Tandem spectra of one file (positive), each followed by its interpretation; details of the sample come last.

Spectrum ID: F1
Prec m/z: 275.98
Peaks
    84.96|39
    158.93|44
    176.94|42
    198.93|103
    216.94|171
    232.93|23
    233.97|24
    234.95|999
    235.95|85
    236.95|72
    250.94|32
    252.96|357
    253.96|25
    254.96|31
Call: Likely inorganic or metal-containing ion. This scan alone may not settle the call. Retention time: 237 s.

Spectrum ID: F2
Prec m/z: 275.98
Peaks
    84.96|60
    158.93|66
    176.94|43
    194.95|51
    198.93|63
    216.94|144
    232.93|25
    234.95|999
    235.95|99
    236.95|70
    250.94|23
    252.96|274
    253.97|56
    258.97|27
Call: Likely inorganic or metal-containing ion. This scan alone may not settle the call. Retention time: 262 s.

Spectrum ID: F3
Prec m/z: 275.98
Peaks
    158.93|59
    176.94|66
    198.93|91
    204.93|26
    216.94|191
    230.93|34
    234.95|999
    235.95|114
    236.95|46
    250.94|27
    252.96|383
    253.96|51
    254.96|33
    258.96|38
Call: Likely inorganic or metal-containing ion. This scan alone may not settle the call. Retention time: 265 s.

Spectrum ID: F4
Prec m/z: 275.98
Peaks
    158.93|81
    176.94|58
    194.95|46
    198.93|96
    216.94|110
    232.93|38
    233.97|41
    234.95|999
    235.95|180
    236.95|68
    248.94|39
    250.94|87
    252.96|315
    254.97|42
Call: Likely inorganic or metal-containing ion. This scan alone may not settle the call. Retention time: 267 s.

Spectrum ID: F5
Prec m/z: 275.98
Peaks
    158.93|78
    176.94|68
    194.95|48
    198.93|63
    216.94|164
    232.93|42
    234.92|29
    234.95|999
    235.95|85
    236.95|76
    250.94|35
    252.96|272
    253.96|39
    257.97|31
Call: Likely inorganic or metal-containing ion. This scan alone may not settle the call. Retention time: 268 s.

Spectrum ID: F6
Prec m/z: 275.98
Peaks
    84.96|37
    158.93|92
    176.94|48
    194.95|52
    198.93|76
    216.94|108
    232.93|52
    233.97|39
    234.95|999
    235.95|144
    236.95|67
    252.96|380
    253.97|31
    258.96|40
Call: Likely inorganic or metal-containing ion. This scan alone may not settle the call. Retention time: 283 s.

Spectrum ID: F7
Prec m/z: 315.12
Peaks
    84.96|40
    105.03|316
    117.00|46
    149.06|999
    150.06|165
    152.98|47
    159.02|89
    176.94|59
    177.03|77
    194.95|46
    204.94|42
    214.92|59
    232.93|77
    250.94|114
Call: Best ion formula, uncertain: C18H19O5+. This ion alone may not settle the call. Retention time: 285 s.

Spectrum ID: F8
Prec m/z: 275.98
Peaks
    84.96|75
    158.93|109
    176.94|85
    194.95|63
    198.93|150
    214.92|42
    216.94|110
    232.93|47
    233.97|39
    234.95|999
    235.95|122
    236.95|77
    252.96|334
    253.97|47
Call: Likely inorganic or metal-containing ion. This scan alone may not settle the call. Retention time: 298 s.

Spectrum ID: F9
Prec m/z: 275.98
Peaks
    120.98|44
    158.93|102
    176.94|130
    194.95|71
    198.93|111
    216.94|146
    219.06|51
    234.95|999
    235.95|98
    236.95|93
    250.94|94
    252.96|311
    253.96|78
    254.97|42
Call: Likely inorganic or metal-containing ion. This scan alone may not settle the call. Retention time: 299 s.

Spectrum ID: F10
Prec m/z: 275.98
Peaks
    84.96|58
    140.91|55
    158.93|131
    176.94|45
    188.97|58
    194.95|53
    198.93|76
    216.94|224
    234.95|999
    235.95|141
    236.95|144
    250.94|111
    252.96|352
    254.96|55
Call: Likely inorganic or metal-containing ion. This scan alone may not settle the call. Retention time: 304 s.

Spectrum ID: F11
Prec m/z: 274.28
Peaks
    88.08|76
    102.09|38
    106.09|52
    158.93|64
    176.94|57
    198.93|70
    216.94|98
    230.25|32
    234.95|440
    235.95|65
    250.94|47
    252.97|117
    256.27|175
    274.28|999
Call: Ion formula C16H36NO2+; adduct and structure open. This scan alone may not settle the call. Retention time: 314 s.

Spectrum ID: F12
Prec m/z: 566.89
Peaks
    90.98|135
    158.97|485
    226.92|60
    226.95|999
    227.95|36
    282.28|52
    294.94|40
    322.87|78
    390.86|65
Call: Likely inorganic or metal-containing ion. This scan alone may not settle the call. Retention time: 570 s.

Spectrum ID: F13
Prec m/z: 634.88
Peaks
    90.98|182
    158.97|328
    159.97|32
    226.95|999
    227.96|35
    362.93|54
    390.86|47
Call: Likely inorganic or metal-containing ion. This scan alone may not settle the call. Retention time: 585 s.

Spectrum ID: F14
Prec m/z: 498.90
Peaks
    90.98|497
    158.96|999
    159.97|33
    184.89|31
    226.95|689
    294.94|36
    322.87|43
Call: Probably not a sample metabolite as such: salt cluster ion, C7H3O10F6Na6+. This scan alone may not settle the call. Retention time: 604 s.

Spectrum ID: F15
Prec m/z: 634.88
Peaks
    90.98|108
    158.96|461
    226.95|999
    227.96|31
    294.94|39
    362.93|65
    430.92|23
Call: Likely inorganic or metal-containing ion. This scan alone may not settle the call. Retention time: 617 s.

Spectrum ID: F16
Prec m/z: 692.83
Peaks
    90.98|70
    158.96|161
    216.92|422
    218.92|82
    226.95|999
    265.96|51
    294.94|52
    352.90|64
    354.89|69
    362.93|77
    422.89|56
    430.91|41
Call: Likely inorganic or metal-containing ion. This scan alone may not settle the call. Retention time: 618 s.

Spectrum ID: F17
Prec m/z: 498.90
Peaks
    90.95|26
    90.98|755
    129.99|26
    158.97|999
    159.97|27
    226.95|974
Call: Probably not a sample metabolite as such: salt cluster ion, C7H3O10F6Na6+. This scan alone may not settle the call. Retention time: 638 s.

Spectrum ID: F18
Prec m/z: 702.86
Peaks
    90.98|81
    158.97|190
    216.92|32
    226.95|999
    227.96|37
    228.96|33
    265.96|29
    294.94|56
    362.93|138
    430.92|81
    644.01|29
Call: Probably not a sample metabolite as such: salt cluster ion, C7H14O21P2Na9+. This scan alone may not settle the call. Retention time: 639 s.

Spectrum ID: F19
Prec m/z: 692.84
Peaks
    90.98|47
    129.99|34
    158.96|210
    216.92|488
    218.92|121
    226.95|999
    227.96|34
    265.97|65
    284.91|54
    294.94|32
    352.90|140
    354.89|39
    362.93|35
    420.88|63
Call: Likely inorganic or metal-containing ion. This scan alone may not settle the call. Retention time: 646 s.

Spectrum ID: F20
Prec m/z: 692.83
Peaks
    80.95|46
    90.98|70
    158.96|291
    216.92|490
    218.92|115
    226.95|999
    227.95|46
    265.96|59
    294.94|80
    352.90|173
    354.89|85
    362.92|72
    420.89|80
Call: Likely inorganic or metal-containing ion. This scan alone may not settle the call. Retention time: 647 s.

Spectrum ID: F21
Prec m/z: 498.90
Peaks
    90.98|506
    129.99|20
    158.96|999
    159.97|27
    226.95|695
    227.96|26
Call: Probably not a sample metabolite as such: salt cluster ion, C7H3O10F6Na6+. This scan alone may not settle the call. Retention time: 668 s.

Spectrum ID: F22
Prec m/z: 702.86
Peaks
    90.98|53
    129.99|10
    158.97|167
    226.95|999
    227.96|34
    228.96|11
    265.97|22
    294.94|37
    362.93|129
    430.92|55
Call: Probably not a sample metabolite as such: salt cluster ion, C7H14O21P2Na9+. This scan alone may not settle the call. Retention time: 670 s.

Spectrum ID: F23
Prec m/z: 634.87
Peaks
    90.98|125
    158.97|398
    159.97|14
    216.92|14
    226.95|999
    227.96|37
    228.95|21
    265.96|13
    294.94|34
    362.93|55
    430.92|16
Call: Likely inorganic or metal-containing ion. This scan alone may not settle the call. Retention time: 683 s.

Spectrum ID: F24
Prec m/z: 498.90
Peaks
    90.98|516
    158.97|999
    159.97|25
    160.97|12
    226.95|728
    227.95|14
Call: Probably not a sample metabolite as such: salt cluster ion, C7H3O10F6Na6+. This scan alone may not settle the call. Retention time: 701 s.

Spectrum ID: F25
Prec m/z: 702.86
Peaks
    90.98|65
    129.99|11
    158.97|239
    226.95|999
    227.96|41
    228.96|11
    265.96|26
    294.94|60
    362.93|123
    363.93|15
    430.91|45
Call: Probably not a sample metabolite as such: salt cluster ion, C7H14O21P2Na9+. This scan alone may not settle the call. Retention time: 701 s.

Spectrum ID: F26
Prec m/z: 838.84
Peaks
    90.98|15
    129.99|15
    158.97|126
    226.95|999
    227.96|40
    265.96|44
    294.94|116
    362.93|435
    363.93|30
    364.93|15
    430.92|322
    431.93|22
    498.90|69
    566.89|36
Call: Probably not a sample metabolite as such: salt cluster ion, C9H8O17F12P2Na7+. This scan alone may not settle the call. Retention time: 711 s.

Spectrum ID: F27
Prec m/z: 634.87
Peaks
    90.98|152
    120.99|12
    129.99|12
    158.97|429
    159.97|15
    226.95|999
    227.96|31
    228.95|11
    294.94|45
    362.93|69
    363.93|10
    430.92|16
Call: Likely inorganic or metal-containing ion. This scan alone may not settle the call. Retention time: 715 s.

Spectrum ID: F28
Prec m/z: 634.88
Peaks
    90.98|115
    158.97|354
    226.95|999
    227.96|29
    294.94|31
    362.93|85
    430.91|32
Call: Likely inorganic or metal-containing ion. This scan alone may not settle the call. Retention time: 730 s.

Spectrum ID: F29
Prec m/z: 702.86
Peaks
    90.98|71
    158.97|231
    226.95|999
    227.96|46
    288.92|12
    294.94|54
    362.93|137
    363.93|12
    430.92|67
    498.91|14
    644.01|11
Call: Probably not a sample metabolite as such: salt cluster ion, C7H14O21P2Na9+. This scan alone may not settle the call. Retention time: 732 s.

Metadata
MS platform: maXis
Study design: Human fecal metabolomics study related to diabetes, with MZmine processed outputs.
This injection: run type: blank; method: maXis instrument, LC-MS
Data set: SEED Grants B0016 - - Fecal MZmine Outputs ONLY
